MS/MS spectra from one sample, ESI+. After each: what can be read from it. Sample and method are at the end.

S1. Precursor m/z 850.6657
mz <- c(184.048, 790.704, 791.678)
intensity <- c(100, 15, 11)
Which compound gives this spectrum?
Ion formula probably C50H93NO7P+. This scan alone may not settle the call. Retention time: 23.1 min.

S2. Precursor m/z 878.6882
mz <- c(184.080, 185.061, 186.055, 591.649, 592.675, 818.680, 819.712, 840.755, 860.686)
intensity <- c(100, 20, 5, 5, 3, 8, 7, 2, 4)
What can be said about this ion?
Ion formula probably C52H95NO7P+. What was isolated is the M+2 isotope of that ion. Retention time: 23.1 min.

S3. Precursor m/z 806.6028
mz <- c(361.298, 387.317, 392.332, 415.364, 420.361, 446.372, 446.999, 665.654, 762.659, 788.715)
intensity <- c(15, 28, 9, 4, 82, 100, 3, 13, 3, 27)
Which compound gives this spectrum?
Composition C47H85NO7P+; not identified further. This scan alone may not settle the call. Retention time: 23.1 min.

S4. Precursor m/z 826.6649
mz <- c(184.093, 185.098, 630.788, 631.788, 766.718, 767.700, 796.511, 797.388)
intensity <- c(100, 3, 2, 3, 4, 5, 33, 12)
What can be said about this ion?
Ion formula probably C48H93NO7P+. This scan alone may not settle the call. Retention time: 23.2 min.

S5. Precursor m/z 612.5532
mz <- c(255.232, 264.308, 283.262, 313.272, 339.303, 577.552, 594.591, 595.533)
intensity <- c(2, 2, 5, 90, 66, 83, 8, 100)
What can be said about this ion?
Composition C37H74NO5+; not identified further. This scan alone may not settle the call. Retention time: 23.3 min.

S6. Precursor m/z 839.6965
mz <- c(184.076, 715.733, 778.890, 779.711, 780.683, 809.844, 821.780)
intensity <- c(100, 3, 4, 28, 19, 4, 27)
ion <- c("C12H10NO+", NA, NA, NA, NA, NA, NA)
Best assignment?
Tentatively the lipid SM 44:3;O2 (C49H95N2O6P, [M+H]+). (p = 0.60). Retention time: 23.3 min.

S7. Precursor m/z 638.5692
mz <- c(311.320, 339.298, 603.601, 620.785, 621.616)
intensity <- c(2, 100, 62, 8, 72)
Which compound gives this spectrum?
Ion formula probably C39H76NO5+. This scan alone may not settle the call. Much of the strong signal is not assigned to this ion. Retention time: 23.4 min.

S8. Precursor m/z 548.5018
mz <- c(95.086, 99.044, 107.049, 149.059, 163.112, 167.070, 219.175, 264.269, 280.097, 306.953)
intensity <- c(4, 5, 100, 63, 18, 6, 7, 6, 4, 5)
ion <- c("C7H11+", "C5H7O2+", "C7H7O+", "C9H9O2+", "C11H15O+", "C9H11O3+", NA, NA, NA, NA)
Identity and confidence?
Likely Irganox 1076, CCCCCCCCCCCCCCCCCCOC(=O)CCc1cc(C(C)(C)C)c(O)c(C(C)(C)C)c1 or a close isomer (C35H62O3, [M+NH4]+). Class: Fatty Acyls. (p = 0.79). Retention time: 23.5 min.
Chance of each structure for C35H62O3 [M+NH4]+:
- Irganox 1076, CCCCCCCCCCCCCCCCCCOC(=O)CCc1cc(C(C)(C)C)c(O)c(C(C)(C)C)c1, p=0.79
- something else, p=0.21

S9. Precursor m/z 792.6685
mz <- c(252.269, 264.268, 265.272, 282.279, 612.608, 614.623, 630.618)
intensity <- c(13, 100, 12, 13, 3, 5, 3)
ion <- c("C17H34N+", "C18H34N+", NA, "C18H36NO+", NA, "C42H80NO+ (C6H10O6 lost)", NA)
What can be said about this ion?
Likely the lipid HexCer 42:2;O2 (C48H91NO8, [M+H-H2O]+). (p = 0.81). Retention time: 23.5 min.

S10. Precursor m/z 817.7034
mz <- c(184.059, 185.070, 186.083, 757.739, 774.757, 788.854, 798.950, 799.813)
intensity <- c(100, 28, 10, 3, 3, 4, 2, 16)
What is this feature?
Ion formula probably C47H96N2O6P+. What was isolated is the M+2 isotope of that ion. Retention time: 23.6 min.

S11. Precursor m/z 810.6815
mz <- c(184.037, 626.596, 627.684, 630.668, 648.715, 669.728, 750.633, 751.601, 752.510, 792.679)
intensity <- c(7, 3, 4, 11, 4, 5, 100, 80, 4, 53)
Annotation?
Ion formula probably C48H92NO8+. This scan alone may not settle the call. Retention time: 23.6 min.

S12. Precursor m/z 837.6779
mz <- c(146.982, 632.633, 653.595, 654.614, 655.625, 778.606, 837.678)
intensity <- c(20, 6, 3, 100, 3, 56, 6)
ion <- c("C2H5NaO4P+", "C42H82NO2+", NA, "C42H81NNaO2+ (C5H14NO4P lost)", NA, "C44H86NNaO6P+ (C3H9N lost)", "precursor")
What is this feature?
Likely the lipid SM 42:1;O2 (C47H95N2O6P, [M+Na]+). (p = 0.83). Retention time: 23.6 min.

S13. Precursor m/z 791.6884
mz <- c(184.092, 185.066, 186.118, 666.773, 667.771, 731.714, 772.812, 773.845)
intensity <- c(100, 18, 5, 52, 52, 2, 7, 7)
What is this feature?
Ion formula probably C45H94N2O6P+. What was isolated is the M+2 isotope of that ion. Retention time: 23.7 min.

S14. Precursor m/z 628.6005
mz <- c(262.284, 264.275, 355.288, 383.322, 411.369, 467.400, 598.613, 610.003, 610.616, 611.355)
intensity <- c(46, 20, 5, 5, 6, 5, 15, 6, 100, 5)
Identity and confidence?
Composition C42H78NO2+; not identified further. This scan alone may not settle the call. Much of the strong signal is not assigned to this ion. Retention time: 23.7 min.

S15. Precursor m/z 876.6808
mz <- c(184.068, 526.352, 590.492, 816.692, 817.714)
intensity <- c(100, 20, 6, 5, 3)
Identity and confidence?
Ion formula probably C52H95NO7P+. This scan alone may not settle the call. Much of the strong signal is not assigned to this ion. Retention time: 23.8 min.

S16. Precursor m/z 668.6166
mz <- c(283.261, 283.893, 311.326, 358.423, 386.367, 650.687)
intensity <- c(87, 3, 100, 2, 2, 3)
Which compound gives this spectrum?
Composition C41H82NO5+; not identified further. This scan alone may not settle the call. Retention time: 23.8 min.

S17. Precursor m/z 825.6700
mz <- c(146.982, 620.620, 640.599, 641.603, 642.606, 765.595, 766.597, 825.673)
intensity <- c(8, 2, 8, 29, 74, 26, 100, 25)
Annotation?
Tentatively the lipid SM 41:1;O2 (C46H93N2O6P, [M+Na]+). What was isolated is the M+2 isotope of that ion. (p = 0.54). Retention time: 23.9 min.

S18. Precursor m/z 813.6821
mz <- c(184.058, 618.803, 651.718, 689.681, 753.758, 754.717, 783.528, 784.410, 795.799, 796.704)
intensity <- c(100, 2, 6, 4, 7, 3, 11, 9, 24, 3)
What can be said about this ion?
Composition C47H94N2O6P+; not identified further. This scan alone may not settle the call. Much of the strong signal is not assigned to this ion. Retention time: 23.9 min.

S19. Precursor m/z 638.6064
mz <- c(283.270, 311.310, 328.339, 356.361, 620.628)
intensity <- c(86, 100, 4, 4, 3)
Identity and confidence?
Ion formula probably C40H80NO4+. This scan alone may not settle the call. Much of the strong signal is not assigned to this ion. Retention time: 23.9 min.

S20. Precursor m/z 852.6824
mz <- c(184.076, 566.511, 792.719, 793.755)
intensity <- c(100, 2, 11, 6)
ion <- c("C12H10NO+", NA, NA, NA)
Which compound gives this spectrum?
Likely the lipid PC O-42:4 (C50H94NO7P, [M+H]+). (p = 0.82). Retention time: 24.0 min.

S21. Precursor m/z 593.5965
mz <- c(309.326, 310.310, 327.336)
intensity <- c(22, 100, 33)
ion <- c("C20H41N2+", "C20H40NO+", "C20H43N2O+")
Best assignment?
Likely CCCCCCCCCCCCCCCCCC(=O)NCCNC(=O)CCCCCCCCCCCCCCCCC or a close isomer (C38H76N2O2, [M+H]+). Class: Fatty Acyls. (p = 0.75). Retention time: 24.0 min.
Chance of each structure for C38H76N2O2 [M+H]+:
- CCCCCCCCCCCCCCCCCC(=O)NCCNC(=O)CCCCCCCCCCCCCCCCC, p=0.75
- something else, p=0.25

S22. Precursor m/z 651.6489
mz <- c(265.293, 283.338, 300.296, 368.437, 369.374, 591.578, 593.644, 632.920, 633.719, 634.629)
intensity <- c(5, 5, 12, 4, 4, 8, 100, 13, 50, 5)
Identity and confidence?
Likely inorganic or metal-containing ion. This scan alone may not settle the call. (p = 0.78). Retention time: 24.0 min.

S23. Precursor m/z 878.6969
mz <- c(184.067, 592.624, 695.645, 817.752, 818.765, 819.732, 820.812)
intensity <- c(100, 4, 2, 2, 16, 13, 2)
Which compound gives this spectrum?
Ion formula probably C52H97NO7P+. Much of the strong signal is not assigned to this ion. Retention time: 24.0 min.

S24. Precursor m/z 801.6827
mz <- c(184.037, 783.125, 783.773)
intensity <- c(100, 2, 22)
ion <- c("C4H11NO5P+", NA, NA)
What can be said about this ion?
Ion formula probably C46H94N2O6P+. This scan alone may not settle the call. (p = 0.81). Retention time: 24.0 min.

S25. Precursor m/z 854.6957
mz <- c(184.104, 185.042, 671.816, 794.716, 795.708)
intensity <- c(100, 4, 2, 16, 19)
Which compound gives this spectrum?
Ion formula probably C50H97NO7P+. This scan alone may not settle the call. Much of the strong signal is not assigned to this ion. Retention time: 24.1 min.

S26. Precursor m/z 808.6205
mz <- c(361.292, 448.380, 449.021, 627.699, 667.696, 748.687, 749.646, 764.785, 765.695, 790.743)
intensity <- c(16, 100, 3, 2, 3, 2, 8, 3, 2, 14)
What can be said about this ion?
Composition C47H87NO7P+; not identified further. Class: Glycerophospholipids. This scan alone may not settle the call. (p = 0.97). Retention time: 24.2 min.

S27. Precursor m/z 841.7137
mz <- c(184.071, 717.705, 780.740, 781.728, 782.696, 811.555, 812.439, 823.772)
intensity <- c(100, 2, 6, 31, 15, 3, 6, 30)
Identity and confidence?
Ion formula probably C49H98N2O6P+. This scan alone may not settle the call. Retention time: 24.2 min.

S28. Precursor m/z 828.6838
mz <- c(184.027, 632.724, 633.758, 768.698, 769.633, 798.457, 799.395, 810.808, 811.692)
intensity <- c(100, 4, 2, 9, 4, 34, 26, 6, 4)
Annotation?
Ion formula probably C48H95NO7P+. This scan alone may not settle the call. Retention time: 24.2 min.

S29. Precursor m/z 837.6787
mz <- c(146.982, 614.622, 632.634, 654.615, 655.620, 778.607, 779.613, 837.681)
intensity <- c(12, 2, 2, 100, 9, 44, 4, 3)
ion <- c("C2H5NaO4P+", NA, NA, NA, NA, "C44H86NNaO6P+ (C3H9N lost)", NA, "precursor")
Which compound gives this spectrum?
Likely the lipid SM 42:1;O2 (C47H95N2O6P, [M+Na]+). (p = 0.82). Retention time: 24.3 min.

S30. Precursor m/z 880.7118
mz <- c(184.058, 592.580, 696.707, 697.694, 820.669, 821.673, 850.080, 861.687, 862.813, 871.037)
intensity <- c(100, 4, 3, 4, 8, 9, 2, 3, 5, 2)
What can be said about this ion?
Ion formula probably C52H99NO7P+. This scan alone may not settle the call. Retention time: 24.3 min.

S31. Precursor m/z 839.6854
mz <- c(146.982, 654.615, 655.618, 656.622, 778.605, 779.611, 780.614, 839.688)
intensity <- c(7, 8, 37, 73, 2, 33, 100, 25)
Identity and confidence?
Ion formula probably C47H95N2NaO6P+. What was isolated is the M+2 isotope of that ion. Retention time: 24.3 min.

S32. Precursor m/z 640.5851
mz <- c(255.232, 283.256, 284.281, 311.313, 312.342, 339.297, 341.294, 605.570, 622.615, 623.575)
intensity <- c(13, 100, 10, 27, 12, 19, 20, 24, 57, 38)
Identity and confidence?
Ion formula probably C39H78NO5+. Much of the strong signal is not assigned to this ion. Retention time: 24.4 min.

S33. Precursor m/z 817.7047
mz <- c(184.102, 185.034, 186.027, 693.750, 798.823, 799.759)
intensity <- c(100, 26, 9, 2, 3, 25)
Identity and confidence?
Ion formula probably C47H96N2O6P+. What was isolated is the M+2 isotope of that ion. Retention time: 24.4 min.

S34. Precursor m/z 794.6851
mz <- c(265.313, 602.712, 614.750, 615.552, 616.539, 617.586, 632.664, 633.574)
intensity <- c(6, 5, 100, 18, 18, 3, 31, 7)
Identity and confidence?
Composition C48H92NO7+; not identified further. This scan alone may not settle the call. Much of the strong signal is not assigned to this ion. Retention time: 24.4 min.

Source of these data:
Instrument: LTQ Velos ETD
Study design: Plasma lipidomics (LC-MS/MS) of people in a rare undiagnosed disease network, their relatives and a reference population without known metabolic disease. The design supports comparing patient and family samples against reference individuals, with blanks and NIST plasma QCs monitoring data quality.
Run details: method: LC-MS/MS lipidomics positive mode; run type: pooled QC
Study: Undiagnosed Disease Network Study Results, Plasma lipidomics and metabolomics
